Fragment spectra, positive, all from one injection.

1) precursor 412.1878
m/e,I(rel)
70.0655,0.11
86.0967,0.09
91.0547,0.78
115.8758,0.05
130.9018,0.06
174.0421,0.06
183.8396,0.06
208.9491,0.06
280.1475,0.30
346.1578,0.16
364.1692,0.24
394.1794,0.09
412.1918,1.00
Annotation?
By mass alone: 91.0547 C7H7+, 86.0967 C5H12N+, 70.0655 C4H8N+. Commonly read as 91.0547 (benzyl or tropylium), though other structures fit. No confident formula. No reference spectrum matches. Observed at 328 s.

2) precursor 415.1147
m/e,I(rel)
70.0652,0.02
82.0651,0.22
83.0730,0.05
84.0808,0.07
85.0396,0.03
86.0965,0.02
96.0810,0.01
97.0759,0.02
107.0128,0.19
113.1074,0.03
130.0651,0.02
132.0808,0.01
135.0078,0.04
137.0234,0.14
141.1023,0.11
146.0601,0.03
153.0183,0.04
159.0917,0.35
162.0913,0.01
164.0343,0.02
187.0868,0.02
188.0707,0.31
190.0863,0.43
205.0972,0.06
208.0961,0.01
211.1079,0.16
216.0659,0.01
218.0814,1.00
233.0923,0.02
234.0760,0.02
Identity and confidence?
Tentative formulas, best first: C20H19N2O8+, score 0.60; C21H23N2O3S2+, score 0.36. The first would be C20H18N2O8 as [M+H]+. Under C20H19N2O8+: main product ions: 218.0814 C12H12NO3+, 205.0972 C11H13N2O2+, 190.0863 C11H12NO2+, 188.0707 C11H10NO2+, 159.0917 C10H11N2+, 137.0234 C7H5O3+, 84.0808 C5H10N+, 82.0651 C5H8N+. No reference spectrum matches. Observed at 329 s.

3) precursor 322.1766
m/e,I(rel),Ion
67.0910,0.02,
70.0652,0.03,
72.0807,1.00,C4H10N+
89.1072,0.05,C4H13N2+
91.0546,0.05,C7H7+
94.9700,0.02,
153.9259,0.02,
216.0594,0.02,
233.0930,0.17,C12H13N2O3+ (loss of C4H11NO)
245.1634,0.02,
252.0875,0.31,
252.1313,0.03,
305.1517,0.12,
322.1772,0.03,C16H24N3O4+ precursor
What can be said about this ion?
Ion formula probably C16H24N3O4+. Observed at 352 s.

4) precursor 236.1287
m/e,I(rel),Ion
56.0494,0.12,C3H6N+ (loss of C10H12O3)
70.0649,0.03,
87.1237,0.02,
104.0705,0.12,C4H10NO2+ (loss of C9H8O)
106.0367,0.03,
107.0517,0.02,
120.0808,1.00,C8H10N+ (loss of C5H8O3)
135.0840,0.03,
166.0867,0.10,C9H12NO2+ (loss of C4H6O)
Annotation?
Tentatively Phe-C4:0, CCCC(=O)NC(Cc1ccccc1)C(=O)O (C13H17NO3, [M+H]+). Class: Carboxylic acids and derivatives. Observed at 353 s.
Structure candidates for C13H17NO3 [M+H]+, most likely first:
Phe-C4:0, CCCC(=O)NC(Cc1ccccc1)C(=O)O: 51%
2-(2-methylpropanoylamino)-3-phenylpropanoic acid, CC(C)C(=O)NC(Cc1ccccc1)C(=O)O: 18%
other: 31%

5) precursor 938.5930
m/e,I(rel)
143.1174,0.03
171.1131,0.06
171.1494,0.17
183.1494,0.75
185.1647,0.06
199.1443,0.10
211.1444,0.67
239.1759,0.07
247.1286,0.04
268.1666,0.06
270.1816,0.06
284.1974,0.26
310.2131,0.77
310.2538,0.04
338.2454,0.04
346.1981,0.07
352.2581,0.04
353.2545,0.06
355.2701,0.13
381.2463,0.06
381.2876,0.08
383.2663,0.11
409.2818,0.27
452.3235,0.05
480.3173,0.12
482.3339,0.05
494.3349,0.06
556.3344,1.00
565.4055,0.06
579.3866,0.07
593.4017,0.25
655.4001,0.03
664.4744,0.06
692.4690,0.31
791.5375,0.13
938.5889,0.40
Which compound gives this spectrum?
By mass alone: 171.1494 C9H19N2O+, 171.1131 C8H15N2O2+. No confident formula. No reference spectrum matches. Observed at 353 s.

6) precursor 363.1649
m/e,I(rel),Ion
69.0334,1.00,C4H5O+
72.0807,0.09,
73.0839,0.02,
87.0440,0.35,C4H7O2+
89.1071,0.02,
105.0546,0.02,
137.0235,0.13,C7H5O3+
138.0269,0.10,
139.0281,0.06,
155.0702,0.02,
208.0972,0.06,
209.1004,0.05,
210.1031,0.05,
225.1243,0.09,
225.1471,0.01,
226.1274,0.08,
227.1292,0.10,
227.1533,0.02,
Best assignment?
[M+H]+ of C16H26O9, probably CC(O)CC(=O)OC(C)CC(=O)OC(C)CC(=O)OC(C)CC(=O)O. This ion alone may not settle the call. Observed at 356 s.

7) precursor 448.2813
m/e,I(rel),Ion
74.0598,0.09,C3H8NO+
86.0598,0.12,C4H8NO+
86.0962,1.00,C5H12N+
96.9474,0.06,
107.0489,0.09,C7H7O+
133.1665,0.06,
180.1020,0.34,C10H14NO2+
192.8427,0.05,
274.8190,0.06,
328.1718,0.06,
What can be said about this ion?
C24H38N3O5+; most likely C24H37N3O5 as [M+H]+. No structure assigned. Observed at 360 s.

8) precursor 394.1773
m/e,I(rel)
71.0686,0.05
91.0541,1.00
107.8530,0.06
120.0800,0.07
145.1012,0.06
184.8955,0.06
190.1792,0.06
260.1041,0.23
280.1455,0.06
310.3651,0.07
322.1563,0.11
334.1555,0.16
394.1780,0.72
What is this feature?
Mass differences fit C2H4O2 to 334.1555. By mass alone: 145.1012 C11H13+, 91.0541 C7H7+. Commonly read as 91.0541 (benzyl or tropylium), though other structures fit. Tentative formulas, best first: C22H24N3O4+, score 0.43. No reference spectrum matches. Observed at 362 s.

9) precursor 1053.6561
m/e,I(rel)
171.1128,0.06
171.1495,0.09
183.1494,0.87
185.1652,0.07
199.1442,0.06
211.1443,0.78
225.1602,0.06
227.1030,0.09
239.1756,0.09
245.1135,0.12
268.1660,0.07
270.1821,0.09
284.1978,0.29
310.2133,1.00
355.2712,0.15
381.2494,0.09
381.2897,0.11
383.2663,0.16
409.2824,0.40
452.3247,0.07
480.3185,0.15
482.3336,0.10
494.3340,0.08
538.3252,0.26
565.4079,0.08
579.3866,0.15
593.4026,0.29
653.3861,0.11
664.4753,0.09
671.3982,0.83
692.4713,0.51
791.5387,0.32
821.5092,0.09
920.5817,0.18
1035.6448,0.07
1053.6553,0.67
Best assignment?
By mass alone: 171.1495 C9H19N2O+, 171.1128 C8H15N2O2+. No confident formula. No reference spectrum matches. Observed at 367 s.

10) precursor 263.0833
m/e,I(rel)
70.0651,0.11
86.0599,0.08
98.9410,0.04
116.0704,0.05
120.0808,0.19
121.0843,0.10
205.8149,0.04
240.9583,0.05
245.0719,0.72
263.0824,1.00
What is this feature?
Mass differences fit H2O to 245.0719. Tentative formulas, best first: C13H12FN2O3+, score 0.58. The first would be C13H11FN2O3 as [M+H]+. Under C13H12FN2O3+: peaks explained: 245.0719 C13H10FN2O2+, 120.0808 C8H10N+, 86.0599 C4H8NO+, 70.0651 C4H8N+. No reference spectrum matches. Observed at 369 s.

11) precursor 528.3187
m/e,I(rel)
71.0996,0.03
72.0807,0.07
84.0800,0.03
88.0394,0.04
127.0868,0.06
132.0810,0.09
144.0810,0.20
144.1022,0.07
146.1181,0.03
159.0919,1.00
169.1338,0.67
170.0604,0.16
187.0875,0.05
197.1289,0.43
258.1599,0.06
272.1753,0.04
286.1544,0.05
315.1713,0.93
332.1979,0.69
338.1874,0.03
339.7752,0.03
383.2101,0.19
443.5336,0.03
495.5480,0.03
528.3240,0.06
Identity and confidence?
By mass alone: 169.1338 C9H17N2O+, 159.0919 C10H11N2+, 144.1022 C7H14NO2+, 144.0810 C10H10N+, 132.0810 C9H10N+, 127.0868 C6H11N2O+, 72.0807 C4H10N+. Commonly read as 159.0919 (tryptophan immonium), though other structures fit. Tentative formulas, best first: C28H42N5O5+, score 0.12. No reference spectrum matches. Observed at 379 s.

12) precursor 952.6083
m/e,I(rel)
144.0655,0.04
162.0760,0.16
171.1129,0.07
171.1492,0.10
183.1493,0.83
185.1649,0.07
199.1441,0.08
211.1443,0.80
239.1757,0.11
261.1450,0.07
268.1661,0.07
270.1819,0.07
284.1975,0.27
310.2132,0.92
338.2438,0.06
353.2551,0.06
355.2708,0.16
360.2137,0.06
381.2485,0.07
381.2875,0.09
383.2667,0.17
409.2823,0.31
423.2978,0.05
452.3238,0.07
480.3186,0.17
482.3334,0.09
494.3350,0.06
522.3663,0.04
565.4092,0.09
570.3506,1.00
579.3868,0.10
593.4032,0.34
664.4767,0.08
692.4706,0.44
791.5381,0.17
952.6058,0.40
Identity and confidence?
By mass alone: 171.1492 C9H19N2O+, 171.1129 C8H15N2O2+. No confident formula. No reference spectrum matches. Observed at 383 s.

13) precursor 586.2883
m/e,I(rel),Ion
84.0807,1.00,C5H10N+
89.1073,0.08,C4H13N2+
129.1022,0.08,C6H13N2O+
152.1641,0.03,
220.0978,0.26,C12H14NO3+
238.1635,0.03,
251.1038,0.43,
252.0875,0.17,
255.0453,0.03,
265.1604,0.03,
353.2202,0.07,
450.2733,0.07,
536.4871,0.03,
559.3257,0.03,
586.2906,0.16,C29H40N5O8+ precursor
Best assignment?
Ion formula probably C29H40N5O8+. Observed at 390 s.

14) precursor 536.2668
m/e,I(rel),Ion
110.0689,0.05,
148.0041,0.38,C2H7NNaO3S+
284.8098,0.06,
393.2431,0.16,C21H38NaO3S+ (loss of C5H5NO4)
411.2529,1.00,C21H40NaO4S+ (loss of C5H3NO3)
518.2585,0.06,
536.2651,0.17,C26H43NNaO7S+ precursor
What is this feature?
[M+Na]+ of C26H43NO7S; probably CC(CCC(=O)NCCS(=O)(=O)O)C1CCC2C3C(O)CC4CC(=O)CCC4(C)C3CC(O)C12C or a near isomer. Observed at 396 s.
Structure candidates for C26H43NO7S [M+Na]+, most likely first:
CC(CCC(=O)NCCS(=O)(=O)O)C1CCC2C3C(O)CC4CC(=O)CCC4(C)C3CC(O)C12C: 15%
other: 85%

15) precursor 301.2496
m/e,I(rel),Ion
57.0699,0.05,C4H9+
70.0485,0.03,
70.0536,0.03,
70.0650,0.09,C4H8N+
81.0698,0.03,
84.0808,1.00,C5H10N+
95.0857,0.03,
127.0867,0.05,C6H11N2O+ (loss of C10H22O2)
129.1025,0.49,C6H13N2O+ (loss of C10H20O2)
130.0654,0.03,
130.0865,0.34,C6H12NO2+ (loss of C10H21NO)
146.0605,0.04,
147.0837,0.03,
147.1133,0.15,C6H15N2O2+ (loss of C10H18O)
168.0818,0.06,
249.0732,0.03,
What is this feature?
Tentatively Lys-C10:0, CCCCCCCCCC(=O)NC(CCCCN)C(=O)O (C16H32N2O3, [M+H]+). Class: Carboxylic acids and derivatives. Observed at 397 s.
Structure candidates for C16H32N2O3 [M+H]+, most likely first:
Lys-C10:0, CCCCCCCCCC(=O)NC(CCCCN)C(=O)O: 64%
other: 36%

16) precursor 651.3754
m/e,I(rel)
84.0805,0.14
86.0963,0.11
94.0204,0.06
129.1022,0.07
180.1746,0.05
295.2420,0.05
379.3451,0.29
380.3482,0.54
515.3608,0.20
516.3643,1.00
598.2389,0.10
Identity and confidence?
By mass alone: 129.1022 C6H13N2O+, 86.0963 C5H12N+, 84.0805 C5H10N+. No confident formula. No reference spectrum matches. Observed at 404 s.

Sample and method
Organism: Burkholderia
MS platform: Orbitrap ID-X
Sample metadata: medium: 2S4G; method: Orbitrap ID-X LC-MS/MS; extract: methanol pellet extraction
Study: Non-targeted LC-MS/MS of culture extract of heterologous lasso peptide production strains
